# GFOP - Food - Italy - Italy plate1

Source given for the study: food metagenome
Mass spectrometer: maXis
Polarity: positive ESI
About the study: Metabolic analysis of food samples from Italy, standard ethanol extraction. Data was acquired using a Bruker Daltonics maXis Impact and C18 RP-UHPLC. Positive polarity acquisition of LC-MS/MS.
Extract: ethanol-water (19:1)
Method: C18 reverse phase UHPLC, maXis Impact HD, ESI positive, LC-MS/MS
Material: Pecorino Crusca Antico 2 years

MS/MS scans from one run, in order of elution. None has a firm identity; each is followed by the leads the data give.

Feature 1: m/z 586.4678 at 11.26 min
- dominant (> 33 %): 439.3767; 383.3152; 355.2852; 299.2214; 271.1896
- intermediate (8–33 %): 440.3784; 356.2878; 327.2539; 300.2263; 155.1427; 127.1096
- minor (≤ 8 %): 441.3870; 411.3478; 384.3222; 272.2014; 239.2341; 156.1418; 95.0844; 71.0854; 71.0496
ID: Formula candidates: C33H64NO7+ 0.40. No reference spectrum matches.

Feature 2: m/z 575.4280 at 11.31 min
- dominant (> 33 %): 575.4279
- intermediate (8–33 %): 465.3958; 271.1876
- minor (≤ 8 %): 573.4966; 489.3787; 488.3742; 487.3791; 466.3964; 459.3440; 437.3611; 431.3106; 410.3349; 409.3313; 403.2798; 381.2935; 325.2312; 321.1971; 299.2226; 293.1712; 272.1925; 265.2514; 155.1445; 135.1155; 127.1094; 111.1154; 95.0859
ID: Ion formula C33H60NaO6+; adduct and structure open. Class: Glycerolipids. Estimated probability 0.98.

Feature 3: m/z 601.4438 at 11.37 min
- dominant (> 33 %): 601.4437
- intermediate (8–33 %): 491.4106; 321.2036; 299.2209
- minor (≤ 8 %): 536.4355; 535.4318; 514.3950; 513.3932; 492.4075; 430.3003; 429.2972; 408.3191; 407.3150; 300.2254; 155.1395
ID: Tentative composition C35H62NaO6+.

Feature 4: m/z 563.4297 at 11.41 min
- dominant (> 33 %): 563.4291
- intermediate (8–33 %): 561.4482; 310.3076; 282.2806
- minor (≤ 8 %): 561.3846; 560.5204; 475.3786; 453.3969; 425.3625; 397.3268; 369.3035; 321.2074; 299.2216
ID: Ion formula C32H60NaO6+; adduct and structure open. A better scan would help confirm this.

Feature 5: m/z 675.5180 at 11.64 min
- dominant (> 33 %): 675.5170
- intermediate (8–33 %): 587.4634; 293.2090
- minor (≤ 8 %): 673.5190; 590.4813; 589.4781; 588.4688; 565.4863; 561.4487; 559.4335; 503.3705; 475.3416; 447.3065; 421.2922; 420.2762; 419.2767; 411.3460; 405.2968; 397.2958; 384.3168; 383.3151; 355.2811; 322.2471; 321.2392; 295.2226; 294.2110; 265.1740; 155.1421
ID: Peaks explained: 419.2767 C23H40NaO5+, 383.3151 C23H43O4+, 265.1740 C14H26NaO3+. Tentative composition C39H72NaO7+.

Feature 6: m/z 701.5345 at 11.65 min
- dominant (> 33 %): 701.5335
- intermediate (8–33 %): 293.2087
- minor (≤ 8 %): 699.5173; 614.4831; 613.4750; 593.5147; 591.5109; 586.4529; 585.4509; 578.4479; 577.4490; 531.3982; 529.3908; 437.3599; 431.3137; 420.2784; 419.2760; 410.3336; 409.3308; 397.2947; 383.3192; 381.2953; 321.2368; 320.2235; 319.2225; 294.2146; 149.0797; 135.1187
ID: Tentative composition C41H74NaO7+.

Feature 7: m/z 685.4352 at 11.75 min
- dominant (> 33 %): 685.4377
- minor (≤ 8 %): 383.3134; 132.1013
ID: Tentative composition C42H63NaO4P+. Another ion of the same compound would help confirm this.

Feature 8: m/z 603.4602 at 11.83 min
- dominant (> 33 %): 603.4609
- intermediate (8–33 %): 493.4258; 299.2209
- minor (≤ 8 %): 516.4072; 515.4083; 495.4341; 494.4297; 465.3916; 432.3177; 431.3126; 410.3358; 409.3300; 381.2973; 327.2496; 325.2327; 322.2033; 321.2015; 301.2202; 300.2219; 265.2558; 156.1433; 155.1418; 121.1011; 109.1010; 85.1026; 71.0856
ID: Peaks explained: 493.4258 C31H57O4+, 299.2209 C17H31O4+, 155.1418 C10H19O+. Tentative composition C35H64NaO6+.

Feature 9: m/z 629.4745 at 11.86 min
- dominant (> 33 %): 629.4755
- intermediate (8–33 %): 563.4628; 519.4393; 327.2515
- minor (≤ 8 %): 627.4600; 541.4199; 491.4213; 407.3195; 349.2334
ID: Tentative composition C37H66NaO6+.

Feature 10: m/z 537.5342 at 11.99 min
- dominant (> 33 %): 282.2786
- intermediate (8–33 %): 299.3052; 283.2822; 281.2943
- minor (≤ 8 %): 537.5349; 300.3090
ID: Tentatively N-[2-(hexadecanoylamino)ethyl]hexadecanamide, CCCCCCCCCCCCCCCC(=O)NCCNC(=O)CCCCCCCCCCCCCCC or a related isomer (C34H68N2O2, [M+H]+). Class: Fatty Acyls. Estimated probability 0.68.
Possible structures for C34H68N2O2 [M+H]+ (probability): N-[2-(hexadecanoylamino)ethyl]hexadecanamide, CCCCCCCCCCCCCCCC(=O)NCCNC(=O)CCCCCCCCCCCCCCC, p=68% | other, p=32%

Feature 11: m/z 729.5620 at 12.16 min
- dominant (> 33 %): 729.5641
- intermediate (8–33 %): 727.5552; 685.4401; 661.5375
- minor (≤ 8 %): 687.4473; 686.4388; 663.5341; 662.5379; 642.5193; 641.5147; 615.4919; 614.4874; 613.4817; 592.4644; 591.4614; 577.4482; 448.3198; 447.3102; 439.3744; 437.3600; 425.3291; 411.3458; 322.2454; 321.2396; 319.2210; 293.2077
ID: Tentative composition C43H78NaO7+.

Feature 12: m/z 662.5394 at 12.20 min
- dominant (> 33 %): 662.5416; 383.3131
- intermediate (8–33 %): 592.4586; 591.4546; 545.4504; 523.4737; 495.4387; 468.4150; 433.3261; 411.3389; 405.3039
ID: Formula candidates: C40H72NO6+ 0.22. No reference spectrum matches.

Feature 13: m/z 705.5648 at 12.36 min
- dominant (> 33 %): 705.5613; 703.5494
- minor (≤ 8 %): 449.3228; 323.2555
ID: Tentative composition C41H78NaO7+. A better scan would help confirm this.

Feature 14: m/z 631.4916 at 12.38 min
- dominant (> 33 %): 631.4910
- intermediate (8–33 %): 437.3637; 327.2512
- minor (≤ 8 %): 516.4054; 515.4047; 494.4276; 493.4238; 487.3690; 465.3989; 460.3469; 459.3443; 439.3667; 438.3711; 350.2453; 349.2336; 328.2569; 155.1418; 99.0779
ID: Tentative composition C37H68NaO6+.

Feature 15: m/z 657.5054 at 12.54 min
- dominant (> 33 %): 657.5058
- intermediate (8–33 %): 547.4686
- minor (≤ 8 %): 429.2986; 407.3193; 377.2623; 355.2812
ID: C39H70NaO6+; most likely C39H70O6 as [M+Na]+. No structure assigned. Class: Glycerolipids. A better scan would help confirm this. Estimated probability 0.86.

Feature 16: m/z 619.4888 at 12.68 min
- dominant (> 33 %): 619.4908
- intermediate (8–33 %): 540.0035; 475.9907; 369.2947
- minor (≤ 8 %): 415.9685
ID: Ion formula C36H68NaO6+; adduct and structure open. A better scan would help confirm this.

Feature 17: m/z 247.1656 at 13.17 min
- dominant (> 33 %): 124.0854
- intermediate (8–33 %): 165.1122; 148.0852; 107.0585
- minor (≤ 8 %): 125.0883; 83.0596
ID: Tentative composition C12H19N6+. Estimated probability 0.74.

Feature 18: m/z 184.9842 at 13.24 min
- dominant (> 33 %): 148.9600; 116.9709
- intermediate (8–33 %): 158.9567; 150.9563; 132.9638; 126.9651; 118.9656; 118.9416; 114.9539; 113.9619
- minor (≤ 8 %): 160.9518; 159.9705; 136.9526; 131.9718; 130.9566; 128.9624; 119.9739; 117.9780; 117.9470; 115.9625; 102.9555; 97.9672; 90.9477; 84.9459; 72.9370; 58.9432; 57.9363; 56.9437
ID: Reads as inorganic or metal-containing ion. Estimated probability 0.80.
